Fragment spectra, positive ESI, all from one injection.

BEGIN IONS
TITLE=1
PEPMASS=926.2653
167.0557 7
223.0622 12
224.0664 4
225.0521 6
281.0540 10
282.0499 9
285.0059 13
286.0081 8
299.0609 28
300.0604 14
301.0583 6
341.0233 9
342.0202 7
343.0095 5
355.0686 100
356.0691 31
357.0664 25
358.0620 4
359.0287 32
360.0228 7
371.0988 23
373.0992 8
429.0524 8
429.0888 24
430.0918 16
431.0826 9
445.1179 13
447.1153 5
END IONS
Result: Reads as siloxane background ion. tR 599 s.

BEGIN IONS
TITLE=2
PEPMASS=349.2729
109.1014 9 C8H13+
110.0678 9
121.0942 10
123.0836 19
139.1065 9
151.1084 11
167.1483 9
173.1387 8
179.1434 100 C12H19O+ (C10H18O2 lost)
180.1457 18
182.9134 4
191.0066 6
193.1330 8
193.1598 8 C13H21O+ (C9H16O2 lost)
247.1659 9
265.2070 9
270.9769 7
275.1900 3
291.0945 8
293.2098 37 C18H29O3+ (C4H8 lost)
294.2211 4
305.9700 4
347.1621 7
347.2288 8
347.2660 9
349.2762 36 precursor
END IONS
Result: Ion formula probably C22H37O3+. tR 701 s.
Ranked candidates for C22H36O3 [M+H]+: 12,15-Epoxy-13,14-dimethyleicosa-10,12,14-trienoic acid, CCCCCc1oc(C=CCCCCCCCCC(=O)O)c(C)c1C (0.10) | CCCC=Cc1oc(CCCCCCCCCCC(=O)O)c(C)c1C (0.03) | none of these (0.87)

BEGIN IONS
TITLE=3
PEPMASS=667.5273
196.0094 6
204.9868 6
217.9621 6
226.9532 15
236.1890 6
251.1312 8
259.1304 7
269.0142 8
272.9718 8
303.1654 8
303.9374 6
313.0163 7
343.0150 8
363.2712 7 C26H35O+
377.2654 7
385.2722 100 C25H37O3+
386.2656 23
386.9891 6
397.3157 8
423.0045 8
426.5050 6
433.2534 8
496.2612 7
602.9996 8
664.4127 6
665.4114 8
665.4691 7
665.5291 8
END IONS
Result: Ion formula probably C43H71O5+. tR 713 s.

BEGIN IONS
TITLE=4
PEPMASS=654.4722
101.0592 6 C5H9O2+
148.0043 7
162.0174 100
163.0199 10
164.0138 5
164.1205 7
184.8880 6
212.0542 4 C9H10NO5+
275.2397 5
291.0707 5
294.2233 4 C21H28N+
334.2330 9
372.1800 5 C21H26NO5+
393.2014 5
395.1436 5
398.2369 20
399.2311 15
411.0314 5
417.2433 6
471.9356 5
507.8123 5
516.7567 5
550.5149 4
586.0958 5
596.7292 4
651.4343 32
652.4279 8
654.4706 27 precursor
END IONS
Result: Ion formula probably C40H64NO6+. tR 729 s.

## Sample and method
Sample origin: Oculina patagonica
Instrument: maXis
Run details: material: coral tissue; setting: 28 °C; treatment: coral with the two vibrios in separate membranes; method: C18 reversed phase, ESI positive, maXis Q-TOF
Project: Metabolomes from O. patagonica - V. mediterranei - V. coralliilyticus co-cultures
